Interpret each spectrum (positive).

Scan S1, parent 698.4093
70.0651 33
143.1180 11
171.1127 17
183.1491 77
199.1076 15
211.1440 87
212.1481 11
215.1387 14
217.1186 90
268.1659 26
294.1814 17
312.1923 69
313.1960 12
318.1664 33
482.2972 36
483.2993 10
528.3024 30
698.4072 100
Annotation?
C32H56N7O10+; most likely C32H55N7O10 as [M+H]+. No structure assigned. (p = 0.82). tR 198 s.
Peak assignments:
  70.0651 = C4H8N+
  143.1180 = C7H15N2O+
  171.1127 = C8H15N2O2+
  199.1076 = C9H15N2O3+
  211.1440 = C11H19N2O2+
  215.1387 = C10H19N2O3+
  268.1659 = C13H22N3O3+
  294.1814 = C15H24N3O3+
  528.3024 = C24H42N5O8+
  698.4072 = precursor

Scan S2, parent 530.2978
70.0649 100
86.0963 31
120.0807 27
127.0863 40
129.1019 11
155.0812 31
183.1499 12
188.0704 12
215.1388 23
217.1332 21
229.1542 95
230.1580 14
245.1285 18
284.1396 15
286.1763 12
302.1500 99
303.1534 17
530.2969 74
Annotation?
Tentatively CCC(C)C(NC(=O)C1CCCN1C(=O)CNC(=O)C1CCCN1C(=O)C(N)Cc1ccccc1)C(=O)O or a related isomer (C27H39N5O6, [M+H]+). Likely class: Polypeptides. (p = 0.52). tR 248 s.
Peak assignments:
  70.0649 = C4H8N+
  86.0963 = C5H12N+
  120.0807 = C8H10N+
  127.0863 = C6H11N2O+
  129.1019 = C6H13N2O+
  155.0812 = C7H11N2O2+
  188.0704 = C11H10NO2+
  215.1388 = C10H19N2O3+
  217.1332 = C13H17N2O+
  245.1285 = C14H17N2O2+
  284.1396 = C16H18N3O2+
  286.1763 = C13H24N3O4+
  302.1500 = C16H20N3O3+
  530.2969 = precursor
Possible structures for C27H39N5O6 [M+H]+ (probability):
  0.40 CCC(C)C(NC(=O)C1CCCN1C(=O)CNC(=O)C1CCCN1C(=O)C(N)Cc1ccccc1)C(=O)O
  0.04 CC(C)CC(NC(=O)C1CCCN1C(=O)CNC(=O)C1CCCN1C(=O)C(N)Cc1ccccc1)C(=O)O (in silico)
  0.56 not listed

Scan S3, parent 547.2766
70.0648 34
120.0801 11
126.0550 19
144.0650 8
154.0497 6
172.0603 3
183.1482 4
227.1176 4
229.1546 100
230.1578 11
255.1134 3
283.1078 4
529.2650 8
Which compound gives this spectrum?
Small ions: 154.0497 C7H8NO3+, 144.0650 C6H10NO3+, 126.0550 C6H8NO2+, 120.0801 C8H10N+, 70.0648 C4H8N+. Candidate ion formulas, none certain: C27H39N4O8+, score 0.38. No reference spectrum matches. tR 359 s.

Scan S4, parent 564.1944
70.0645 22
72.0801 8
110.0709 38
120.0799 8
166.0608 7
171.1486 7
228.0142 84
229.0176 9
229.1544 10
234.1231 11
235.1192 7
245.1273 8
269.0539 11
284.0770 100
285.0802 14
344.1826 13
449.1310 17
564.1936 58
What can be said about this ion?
Ion formula probably C25H34N5O6S2+. (p = 0.54). tR 374 s.
Peak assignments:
  70.0645 = C4H8N+
  72.0801 = C4H10N+
  110.0709 = C5H8N3+
  120.0799 = C8H10N+
  166.0608 = C7H8N3O2+
  171.1486 = C9H19N2O+
  234.1231 = C12H16N3O2+
  235.1192 = C11H15N4O2+
  245.1273 = C14H17N2O2+
  449.1310 = C20H25N4O4S2+
  564.1936 = precursor

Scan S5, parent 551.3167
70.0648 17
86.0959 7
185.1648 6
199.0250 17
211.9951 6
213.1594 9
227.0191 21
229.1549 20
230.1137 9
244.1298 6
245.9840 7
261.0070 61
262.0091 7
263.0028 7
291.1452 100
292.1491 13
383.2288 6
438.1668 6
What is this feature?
Small ions: 86.0959 C5H12N+, 70.0648 C4H8N+. Formula: undetermined. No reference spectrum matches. tR 399 s.

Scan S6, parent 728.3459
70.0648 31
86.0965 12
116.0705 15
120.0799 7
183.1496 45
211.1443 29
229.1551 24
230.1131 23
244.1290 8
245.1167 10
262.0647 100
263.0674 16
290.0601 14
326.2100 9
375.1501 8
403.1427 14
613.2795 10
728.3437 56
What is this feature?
Small ions: 116.0705 C5H10NO2+, 86.0965 C5H12N+, 70.0648 C4H8N+. Formula: undetermined. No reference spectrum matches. tR 411 s.

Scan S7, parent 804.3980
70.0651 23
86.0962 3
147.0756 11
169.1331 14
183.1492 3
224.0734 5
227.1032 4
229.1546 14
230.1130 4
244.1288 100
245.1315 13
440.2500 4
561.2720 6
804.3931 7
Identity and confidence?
Small ions: 169.1331 C9H17N2O+, 147.0756 C5H11N2O3+, 70.0651 C4H8N+. Formula: undetermined. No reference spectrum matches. tR 444 s.

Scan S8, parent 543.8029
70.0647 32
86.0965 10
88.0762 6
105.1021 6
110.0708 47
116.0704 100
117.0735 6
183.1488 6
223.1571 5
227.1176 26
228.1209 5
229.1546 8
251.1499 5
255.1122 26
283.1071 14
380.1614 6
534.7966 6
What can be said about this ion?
Small ions: 116.0704 C5H10NO2+, 110.0708 C5H8N3+, 105.1021 C4H13N2O+, 88.0762 C4H10NO+, 86.0965 C5H12N+, 70.0647 C4H8N+. Formula: undetermined. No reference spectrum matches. tR 471 s.

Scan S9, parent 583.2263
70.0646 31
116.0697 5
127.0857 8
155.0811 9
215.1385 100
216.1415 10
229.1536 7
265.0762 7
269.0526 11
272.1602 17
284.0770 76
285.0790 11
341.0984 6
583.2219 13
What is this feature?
Ion formula probably C26H39N4O7S2+. (p = 0.51). tR 474 s.
Peak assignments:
  70.0646 = C4H8N+
  116.0697 = C5H10NO2+
  127.0857 = C6H11N2O+
  155.0811 = C7H11N2O2+
  215.1385 = C10H19N2O3+
  269.0526 = C10H13N4OS2+
  272.1602 = C12H22N3O4+
  583.2219 = precursor

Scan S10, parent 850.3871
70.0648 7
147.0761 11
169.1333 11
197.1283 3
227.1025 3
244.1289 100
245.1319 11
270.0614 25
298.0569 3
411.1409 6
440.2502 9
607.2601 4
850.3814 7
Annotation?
Small ions: 169.1333 C9H17N2O+, 147.0761 C5H11N2O3+, 70.0648 C4H8N+. Formula: undetermined. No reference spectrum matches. tR 482 s.

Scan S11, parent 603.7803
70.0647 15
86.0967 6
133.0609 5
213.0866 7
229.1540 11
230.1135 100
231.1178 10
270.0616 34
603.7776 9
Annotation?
Small ions: 86.0967 C5H12N+, 70.0647 C4H8N+. Formula: undetermined. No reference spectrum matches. tR 487 s.

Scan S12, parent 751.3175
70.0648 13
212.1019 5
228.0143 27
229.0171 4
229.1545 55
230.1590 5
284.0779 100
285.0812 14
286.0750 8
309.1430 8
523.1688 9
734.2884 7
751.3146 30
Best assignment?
Small ions: 70.0648 C4H8N+. Candidate ion formulas, none certain: C38H47N4O12+, score 0.14. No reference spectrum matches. tR 489 s.

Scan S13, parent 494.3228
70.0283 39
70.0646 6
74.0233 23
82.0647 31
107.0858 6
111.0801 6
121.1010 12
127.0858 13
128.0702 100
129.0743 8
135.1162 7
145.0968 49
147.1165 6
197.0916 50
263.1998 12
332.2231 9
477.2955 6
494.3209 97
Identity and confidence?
Ion formula probably C26H44N3O6+. (p = 0.82). tR 493 s.
Peak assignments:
  70.0283 = C3H4NO+
  70.0646 = C4H8N+
  74.0233 = C2H4NO2+
  82.0647 = C5H8N+
  107.0858 = C8H11+
  111.0801 = C7H11O+
  121.1010 = C9H13+
  127.0858 = C6H11N2O+
  128.0702 = C6H10NO2+
  135.1162 = C10H15+
  145.0968 = C6H13N2O2+
  147.1165 = C11H15+
  197.0916 = C9H13N2O3+
  263.1998 = C17H27O2+
  477.2955 = C26H41N2O6+ loss of NH3
  494.3209 = precursor

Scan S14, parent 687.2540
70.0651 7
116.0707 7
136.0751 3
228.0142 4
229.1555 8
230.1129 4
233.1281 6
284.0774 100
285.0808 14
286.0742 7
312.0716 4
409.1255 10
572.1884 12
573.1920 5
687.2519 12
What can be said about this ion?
Small ions: 116.0707 C5H10NO2+, 70.0651 C4H8N+. Formula: undetermined. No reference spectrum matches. tR 505 s.

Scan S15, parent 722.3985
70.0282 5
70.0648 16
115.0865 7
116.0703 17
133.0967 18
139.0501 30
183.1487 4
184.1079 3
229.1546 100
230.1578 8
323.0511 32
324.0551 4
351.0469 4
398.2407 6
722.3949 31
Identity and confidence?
Small ions: 139.0501 C6H7N2O2+, 133.0967 C5H13N2O2+, 116.0703 C5H10NO2+, 115.0865 C5H11N2O+, 70.0648 C4H8N+. Formula: undetermined. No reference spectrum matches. tR 540 s.

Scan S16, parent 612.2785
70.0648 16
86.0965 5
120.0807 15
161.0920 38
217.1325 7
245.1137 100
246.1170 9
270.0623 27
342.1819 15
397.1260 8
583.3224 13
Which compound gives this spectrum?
Small ions: 161.0920 C6H13N2O3+, 120.0807 C8H10N+, 86.0965 C5H12N+, 70.0648 C4H8N+. Formula: undetermined. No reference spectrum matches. tR 548 s.

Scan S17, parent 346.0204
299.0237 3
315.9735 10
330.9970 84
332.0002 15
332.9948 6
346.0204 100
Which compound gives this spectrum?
Candidate ion formulas, none certain: C16H12NO4S2+, score 0.23; C14H18BrClNO2+, score 0.11. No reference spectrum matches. tR 552 s.

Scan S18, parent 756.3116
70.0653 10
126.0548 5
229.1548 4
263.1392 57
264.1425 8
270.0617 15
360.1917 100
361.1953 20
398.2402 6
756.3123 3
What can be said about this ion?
Small ions: 126.0548 C6H8NO2+, 70.0653 C4H8N+. Formula: undetermined. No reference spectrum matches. tR 552 s.

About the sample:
Organism or sample type: Burkholderia
Instrument: impact
This injection: extract: solid-phase extraction; time: 48 h; medium: LB; strain: Burkholderia cenocepacia C5424
Dataset: Burkholderia trimethoprim LB
Accession: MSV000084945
